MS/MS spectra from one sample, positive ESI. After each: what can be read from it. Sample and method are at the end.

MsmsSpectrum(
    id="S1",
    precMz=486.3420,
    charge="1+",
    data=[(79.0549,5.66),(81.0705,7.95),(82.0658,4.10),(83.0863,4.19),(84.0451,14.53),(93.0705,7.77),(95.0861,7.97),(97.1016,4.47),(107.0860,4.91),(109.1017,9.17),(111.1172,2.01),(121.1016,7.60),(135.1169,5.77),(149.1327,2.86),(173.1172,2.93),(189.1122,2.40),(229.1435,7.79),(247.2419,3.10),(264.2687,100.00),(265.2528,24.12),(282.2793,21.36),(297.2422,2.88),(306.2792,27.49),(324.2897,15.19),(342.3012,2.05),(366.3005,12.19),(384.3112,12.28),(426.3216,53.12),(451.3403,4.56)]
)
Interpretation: [M+H]+ of C26H47NO7; a weak lead is [(2S,3S,4R)-2-acetamido-3,4-diacetyloxyoctadecyl] acetate, CCCCCCCCCCCCCCC(OC(C)=O)C(OC(C)=O)C(COC(C)=O)NC(C)=O or something close to it. Likely class: Carboxylic acids and derivatives. Estimated probability 0.51. It comes off at 628 s.
Possible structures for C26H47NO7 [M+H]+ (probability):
- [(2S,3S,4R)-2-acetamido-3,4-diacetyloxyoctadecyl] acetate, CCCCCCCCCCCCCCC(OC(C)=O)C(OC(C)=O)C(COC(C)=O)NC(C)=O 0.32
- CC(=O)NC(COC(C)=O)C(OC(C)=O)C(CCCCCCCCCCCC(C)C)OC(C)=O (in silico) 0.06
- none of these 0.62

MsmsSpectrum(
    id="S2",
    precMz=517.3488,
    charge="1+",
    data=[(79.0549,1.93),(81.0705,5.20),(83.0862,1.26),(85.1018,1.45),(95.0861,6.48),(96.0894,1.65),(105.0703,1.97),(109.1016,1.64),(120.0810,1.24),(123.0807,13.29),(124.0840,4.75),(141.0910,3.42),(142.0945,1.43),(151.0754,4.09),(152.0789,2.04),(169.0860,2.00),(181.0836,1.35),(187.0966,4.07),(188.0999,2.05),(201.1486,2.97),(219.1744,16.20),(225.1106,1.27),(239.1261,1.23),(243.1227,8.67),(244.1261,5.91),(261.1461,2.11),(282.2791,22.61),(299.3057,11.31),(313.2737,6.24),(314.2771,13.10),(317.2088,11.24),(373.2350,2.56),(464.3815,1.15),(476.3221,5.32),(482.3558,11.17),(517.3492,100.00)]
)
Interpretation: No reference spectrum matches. Ranked ion formulas (unconfirmed): C26H49N2O8+ (83% of fragment height). By mass alone: 141.0910 C8H13O2+, 123.0807 C8H11O+, 109.1016 C8H13+, 105.0703 C8H9+, 95.0861 C7H11+, 85.1018 C6H13+, 81.0705 C6H9+, 79.0549 C6H7+. It comes off at 630 s.

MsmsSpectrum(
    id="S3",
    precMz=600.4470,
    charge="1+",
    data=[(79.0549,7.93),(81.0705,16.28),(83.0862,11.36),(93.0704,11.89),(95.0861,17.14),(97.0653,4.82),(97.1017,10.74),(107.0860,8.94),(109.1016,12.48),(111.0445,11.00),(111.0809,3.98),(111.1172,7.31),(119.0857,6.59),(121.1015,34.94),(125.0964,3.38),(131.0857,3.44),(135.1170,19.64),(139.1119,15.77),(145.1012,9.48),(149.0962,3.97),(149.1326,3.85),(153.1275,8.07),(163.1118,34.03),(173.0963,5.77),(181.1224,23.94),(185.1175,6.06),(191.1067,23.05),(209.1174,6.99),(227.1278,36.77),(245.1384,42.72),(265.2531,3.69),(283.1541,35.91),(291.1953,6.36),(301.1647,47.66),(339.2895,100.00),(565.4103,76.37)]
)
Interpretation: Main product ions: 565.4103 C33H57O7+, 339.2895 C21H39O3+, 301.1647 C15H25O6+, 283.1541 C15H23O5+, 245.1384 C12H21O5+, 227.1278 C12H19O4+. Ion formula probably C33H62NO8+. It comes off at 632 s.

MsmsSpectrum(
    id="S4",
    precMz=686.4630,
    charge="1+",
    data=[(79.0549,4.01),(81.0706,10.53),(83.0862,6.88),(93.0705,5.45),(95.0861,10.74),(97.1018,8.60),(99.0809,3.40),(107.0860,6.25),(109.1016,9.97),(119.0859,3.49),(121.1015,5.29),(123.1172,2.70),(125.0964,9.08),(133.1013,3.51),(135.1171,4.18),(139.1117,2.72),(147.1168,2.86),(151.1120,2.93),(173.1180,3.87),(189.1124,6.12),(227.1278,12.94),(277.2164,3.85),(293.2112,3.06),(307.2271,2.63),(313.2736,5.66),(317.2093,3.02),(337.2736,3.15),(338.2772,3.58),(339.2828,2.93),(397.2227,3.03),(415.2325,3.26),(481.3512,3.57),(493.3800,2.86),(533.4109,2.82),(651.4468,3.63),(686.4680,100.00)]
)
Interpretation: Ion formula probably C40H64NO8+. Estimated probability 0.59. It comes off at 632 s.

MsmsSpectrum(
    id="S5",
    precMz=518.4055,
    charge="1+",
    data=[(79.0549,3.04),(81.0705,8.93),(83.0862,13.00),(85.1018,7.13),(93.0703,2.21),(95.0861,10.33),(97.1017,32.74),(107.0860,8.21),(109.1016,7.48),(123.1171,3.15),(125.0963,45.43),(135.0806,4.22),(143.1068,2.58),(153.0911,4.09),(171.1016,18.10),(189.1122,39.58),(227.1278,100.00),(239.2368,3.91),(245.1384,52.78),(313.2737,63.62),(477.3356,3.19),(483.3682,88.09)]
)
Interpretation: Ion formula probably C28H56NO7+. It comes off at 633 s.

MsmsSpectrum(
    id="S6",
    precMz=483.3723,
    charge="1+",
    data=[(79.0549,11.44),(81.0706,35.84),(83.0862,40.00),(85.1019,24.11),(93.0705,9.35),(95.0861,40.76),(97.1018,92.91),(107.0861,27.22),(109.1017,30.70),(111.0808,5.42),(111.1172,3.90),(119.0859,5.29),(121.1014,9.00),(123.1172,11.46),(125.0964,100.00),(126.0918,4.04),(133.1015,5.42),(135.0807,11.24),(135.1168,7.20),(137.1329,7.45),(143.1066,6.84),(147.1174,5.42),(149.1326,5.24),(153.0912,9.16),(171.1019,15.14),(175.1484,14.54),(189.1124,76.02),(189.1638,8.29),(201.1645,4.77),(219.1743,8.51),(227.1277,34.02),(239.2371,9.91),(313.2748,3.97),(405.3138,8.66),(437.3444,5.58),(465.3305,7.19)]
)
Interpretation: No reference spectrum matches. No formula scored well. By mass alone: 125.0964 C8H13O+, 109.1017 C8H13+, 107.0861 C8H11+, 97.1018 C7H13+, 95.0861 C7H11+, 85.1019 C6H13+, 83.0862 C6H11+, 81.0706 C6H9+. It comes off at 633 s.

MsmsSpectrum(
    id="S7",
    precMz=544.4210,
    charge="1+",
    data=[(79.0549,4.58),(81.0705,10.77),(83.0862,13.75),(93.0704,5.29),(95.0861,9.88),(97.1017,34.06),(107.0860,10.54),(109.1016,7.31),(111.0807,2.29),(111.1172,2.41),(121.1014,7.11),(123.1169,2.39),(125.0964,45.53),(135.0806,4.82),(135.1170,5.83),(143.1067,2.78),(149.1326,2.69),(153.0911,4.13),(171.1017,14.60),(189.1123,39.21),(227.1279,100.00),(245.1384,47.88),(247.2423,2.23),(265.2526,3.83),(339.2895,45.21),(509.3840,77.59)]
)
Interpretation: Ion formula probably C30H58NO7+. It comes off at 634 s.

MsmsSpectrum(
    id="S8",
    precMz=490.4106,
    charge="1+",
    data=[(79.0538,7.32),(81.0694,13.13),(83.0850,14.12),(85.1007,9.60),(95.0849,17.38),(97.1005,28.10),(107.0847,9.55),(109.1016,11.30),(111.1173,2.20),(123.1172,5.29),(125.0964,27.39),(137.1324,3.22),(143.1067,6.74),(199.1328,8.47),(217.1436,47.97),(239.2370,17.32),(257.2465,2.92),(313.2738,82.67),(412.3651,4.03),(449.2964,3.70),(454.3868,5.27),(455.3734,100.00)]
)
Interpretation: Ion formula probably C27H56NO6+. It comes off at 635 s.

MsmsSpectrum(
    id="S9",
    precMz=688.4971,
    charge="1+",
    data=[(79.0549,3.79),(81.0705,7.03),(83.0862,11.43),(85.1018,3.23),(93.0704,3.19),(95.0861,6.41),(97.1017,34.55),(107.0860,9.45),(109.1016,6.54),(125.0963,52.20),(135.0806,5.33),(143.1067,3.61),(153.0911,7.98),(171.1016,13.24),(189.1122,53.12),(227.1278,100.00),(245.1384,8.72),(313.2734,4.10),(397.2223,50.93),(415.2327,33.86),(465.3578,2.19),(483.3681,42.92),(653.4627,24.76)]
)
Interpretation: Assigned ions: 483.3681 C28H51O6+, 415.2327 C21H35O8+, 227.1278 C12H19O4+, 189.1122 C9H17O4+, 125.0963 C8H13O+, 97.1017 C7H13+. Ion formula probably C37H70NO10+. It comes off at 642 s.

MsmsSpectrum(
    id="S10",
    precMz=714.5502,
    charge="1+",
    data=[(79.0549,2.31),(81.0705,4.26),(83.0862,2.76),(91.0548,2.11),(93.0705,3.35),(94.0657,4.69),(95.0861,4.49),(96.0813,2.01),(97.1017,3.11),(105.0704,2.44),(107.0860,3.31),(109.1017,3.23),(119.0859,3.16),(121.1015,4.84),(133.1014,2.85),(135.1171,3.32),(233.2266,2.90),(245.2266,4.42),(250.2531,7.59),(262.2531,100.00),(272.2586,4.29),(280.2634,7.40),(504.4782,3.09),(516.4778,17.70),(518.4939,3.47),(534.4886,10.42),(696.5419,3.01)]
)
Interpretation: A weak lead: HexCer 34:2;O3, C40H75NO9, [M+H]+. Estimated probability 0.63. It comes off at 669 s.

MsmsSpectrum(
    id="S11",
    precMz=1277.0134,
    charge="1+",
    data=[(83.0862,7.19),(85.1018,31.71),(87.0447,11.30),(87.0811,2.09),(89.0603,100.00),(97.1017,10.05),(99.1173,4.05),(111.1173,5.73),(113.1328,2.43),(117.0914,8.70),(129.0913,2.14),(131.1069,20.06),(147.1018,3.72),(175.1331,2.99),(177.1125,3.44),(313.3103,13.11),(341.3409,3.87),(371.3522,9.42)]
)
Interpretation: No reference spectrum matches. No formula scored well. By mass alone: 131.1069 C7H15O2+, 117.0914 C6H13O2+, 111.1173 C8H15+, 97.1017 C7H13+, 89.0603 C4H9O2+, 87.0447 C4H7O2+, 85.1018 C6H13+, 83.0862 C6H11+. It comes off at 688 s.

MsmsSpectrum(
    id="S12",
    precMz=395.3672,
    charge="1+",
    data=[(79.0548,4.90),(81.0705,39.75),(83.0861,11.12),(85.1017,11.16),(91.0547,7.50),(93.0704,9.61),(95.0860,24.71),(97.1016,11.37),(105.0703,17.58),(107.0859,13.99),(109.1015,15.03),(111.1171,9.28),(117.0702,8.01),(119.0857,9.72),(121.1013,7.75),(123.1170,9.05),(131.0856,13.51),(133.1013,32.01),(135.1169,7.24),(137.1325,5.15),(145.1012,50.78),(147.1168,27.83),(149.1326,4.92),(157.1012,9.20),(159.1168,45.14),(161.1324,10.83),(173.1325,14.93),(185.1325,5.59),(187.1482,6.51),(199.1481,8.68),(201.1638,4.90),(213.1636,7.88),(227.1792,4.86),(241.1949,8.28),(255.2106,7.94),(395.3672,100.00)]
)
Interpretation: Ion formula probably C29H47+. Likely class: Steroids and steroid derivatives. Estimated probability 0.88. It comes off at 703 s.
Possible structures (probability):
- Ikshusterol, CCC(CCC(C)C1CCC2C3C(O)C=C4CC(O)CCC4(C)C3CCC12C)C(C)C as [M+H-2H2O]+ 0.19
- Stigmast-4-ene-3,6-diol, CCC(CCC(C)C1CCC2C3CC(O)C4=CC(O)CCC4(C)C3CCC12C)C(C)C as [M+H-2H2O]+ 0.04
- CCC(CCC(C)C1CCC2C3C=CC4=CC=CCC4(C)C3CCC12C)C(C)C as [M+H]+ 0.04
- none of these 0.73

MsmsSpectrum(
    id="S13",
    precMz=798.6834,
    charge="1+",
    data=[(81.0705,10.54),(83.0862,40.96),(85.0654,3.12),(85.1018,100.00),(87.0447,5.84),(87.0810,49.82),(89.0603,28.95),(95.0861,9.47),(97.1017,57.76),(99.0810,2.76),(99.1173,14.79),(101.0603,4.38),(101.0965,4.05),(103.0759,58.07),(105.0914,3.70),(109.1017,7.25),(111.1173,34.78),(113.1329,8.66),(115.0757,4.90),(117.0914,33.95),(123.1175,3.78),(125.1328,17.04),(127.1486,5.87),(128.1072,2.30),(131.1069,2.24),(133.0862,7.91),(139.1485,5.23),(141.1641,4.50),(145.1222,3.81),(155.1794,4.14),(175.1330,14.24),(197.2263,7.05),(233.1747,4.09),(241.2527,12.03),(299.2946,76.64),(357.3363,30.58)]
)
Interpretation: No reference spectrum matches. No formula scored well. By mass alone: 117.0914 C6H13O2+, 111.1173 C8H15+, 103.0759 C5H11O2+, 97.1017 C7H13+, 89.0603 C4H9O2+, 87.0810 C5H11O+, 85.1018 C6H13+, 83.0862 C6H11+. It comes off at 716 s.

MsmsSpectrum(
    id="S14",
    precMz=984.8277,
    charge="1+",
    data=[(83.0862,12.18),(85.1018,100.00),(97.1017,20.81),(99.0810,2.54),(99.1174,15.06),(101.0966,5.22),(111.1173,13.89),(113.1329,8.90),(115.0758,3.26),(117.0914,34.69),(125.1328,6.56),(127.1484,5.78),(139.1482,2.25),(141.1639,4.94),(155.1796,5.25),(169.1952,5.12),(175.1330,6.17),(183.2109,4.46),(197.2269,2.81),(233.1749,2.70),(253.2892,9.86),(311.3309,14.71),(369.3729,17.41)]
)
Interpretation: Fragment formulas: 369.3729 C24H49O2+, 117.0914 C6H13O2+, 97.1017 C7H13+, 85.1018 C6H13+. C54H114NO13+; most likely C54H110O13 as [M+NH4]+. No structure assigned. Estimated probability 0.82. It comes off at 723 s.
Possible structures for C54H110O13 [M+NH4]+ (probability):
- CCCCCCCCCCCCCCCCCCOCC(C)OCC(C)OCC(C)OCC(C)OCC(C)OCC(C)OCC(C)OCC(C)OCC(C)OCC(C)OCC(C)OCC(C)O (in silico) 0.16
- none of these 0.84

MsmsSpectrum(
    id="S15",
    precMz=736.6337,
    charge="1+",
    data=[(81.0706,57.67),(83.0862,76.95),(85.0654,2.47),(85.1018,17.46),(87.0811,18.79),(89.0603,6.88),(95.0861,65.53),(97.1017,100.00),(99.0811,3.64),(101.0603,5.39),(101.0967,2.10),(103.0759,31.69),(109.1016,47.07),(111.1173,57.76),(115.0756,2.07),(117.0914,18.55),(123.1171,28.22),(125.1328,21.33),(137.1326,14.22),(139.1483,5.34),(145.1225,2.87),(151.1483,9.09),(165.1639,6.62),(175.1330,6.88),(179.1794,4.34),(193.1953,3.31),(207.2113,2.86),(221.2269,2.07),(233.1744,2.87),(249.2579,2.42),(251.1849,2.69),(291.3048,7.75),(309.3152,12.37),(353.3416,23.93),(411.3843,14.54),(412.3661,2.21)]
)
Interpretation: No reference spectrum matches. Ranked ion formulas (unconfirmed): C40H87N3O6P+ (100% of fragment height). By mass alone: 123.1171 C9H15+, 111.1173 C8H15+, 109.1016 C8H13+, 103.0759 C5H11O2+, 97.1017 C7H13+, 95.0861 C7H11+, 83.0862 C6H11+, 81.0706 C6H9+. It comes off at 726 s.

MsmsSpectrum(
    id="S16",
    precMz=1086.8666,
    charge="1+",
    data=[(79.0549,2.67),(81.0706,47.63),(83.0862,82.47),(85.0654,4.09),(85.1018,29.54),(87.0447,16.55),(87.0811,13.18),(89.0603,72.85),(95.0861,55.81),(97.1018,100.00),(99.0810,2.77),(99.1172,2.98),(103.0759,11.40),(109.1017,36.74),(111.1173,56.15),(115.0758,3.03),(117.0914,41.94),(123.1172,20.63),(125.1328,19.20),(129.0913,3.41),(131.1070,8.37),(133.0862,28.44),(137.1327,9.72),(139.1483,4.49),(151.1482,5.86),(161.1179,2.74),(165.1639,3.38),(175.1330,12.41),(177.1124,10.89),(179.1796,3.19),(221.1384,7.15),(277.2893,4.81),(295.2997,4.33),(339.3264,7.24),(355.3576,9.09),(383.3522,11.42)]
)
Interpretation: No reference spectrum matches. No formula scored well. By mass alone: 117.0914 C6H13O2+, 111.1173 C8H15+, 109.1017 C8H13+, 97.1018 C7H13+, 95.0861 C7H11+, 89.0603 C4H9O2+, 83.0862 C6H11+, 81.0706 C6H9+. It comes off at 752 s.

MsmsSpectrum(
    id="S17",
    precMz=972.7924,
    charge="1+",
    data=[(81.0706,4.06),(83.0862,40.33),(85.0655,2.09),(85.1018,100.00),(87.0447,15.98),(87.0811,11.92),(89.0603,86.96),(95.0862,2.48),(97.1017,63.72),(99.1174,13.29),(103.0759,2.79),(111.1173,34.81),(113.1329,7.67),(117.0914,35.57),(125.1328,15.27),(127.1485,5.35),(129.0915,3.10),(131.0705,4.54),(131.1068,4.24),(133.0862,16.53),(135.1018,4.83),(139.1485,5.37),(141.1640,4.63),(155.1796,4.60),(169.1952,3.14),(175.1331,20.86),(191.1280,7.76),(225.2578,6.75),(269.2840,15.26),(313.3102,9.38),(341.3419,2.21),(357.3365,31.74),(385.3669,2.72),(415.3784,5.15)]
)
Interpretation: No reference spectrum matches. No formula scored well. By mass alone: 133.0862 C6H13O3+, 117.0914 C6H13O2+, 111.1173 C8H15+, 97.1017 C7H13+, 89.0603 C4H9O2+, 87.0447 C4H7O2+, 85.1018 C6H13+, 83.0862 C6H11+. It comes off at 768 s.

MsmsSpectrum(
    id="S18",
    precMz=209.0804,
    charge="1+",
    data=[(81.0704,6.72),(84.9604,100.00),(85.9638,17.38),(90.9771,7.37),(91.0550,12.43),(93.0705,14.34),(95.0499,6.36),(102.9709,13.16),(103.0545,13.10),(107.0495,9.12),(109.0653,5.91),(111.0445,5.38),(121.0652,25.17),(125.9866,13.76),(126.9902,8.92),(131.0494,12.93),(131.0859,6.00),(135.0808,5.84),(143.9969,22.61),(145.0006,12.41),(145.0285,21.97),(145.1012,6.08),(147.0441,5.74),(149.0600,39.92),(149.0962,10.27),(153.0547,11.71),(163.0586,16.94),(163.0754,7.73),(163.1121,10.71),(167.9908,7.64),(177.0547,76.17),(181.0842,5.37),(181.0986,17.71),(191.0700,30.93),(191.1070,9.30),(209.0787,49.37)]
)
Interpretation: The ion is C11H13O4+. Estimated probability 1.00. It comes off at 847 s.

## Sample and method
Source: Mus musculus
Mass spectrometer: Q Exactive
Preparation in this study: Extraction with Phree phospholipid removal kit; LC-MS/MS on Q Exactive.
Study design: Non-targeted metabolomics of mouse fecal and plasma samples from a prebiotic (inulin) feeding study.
Sample: treatment: inulin prebiotic; extract: Phree phospholipid removal kit
Title: Plasma and Fecal Samples
MassIVE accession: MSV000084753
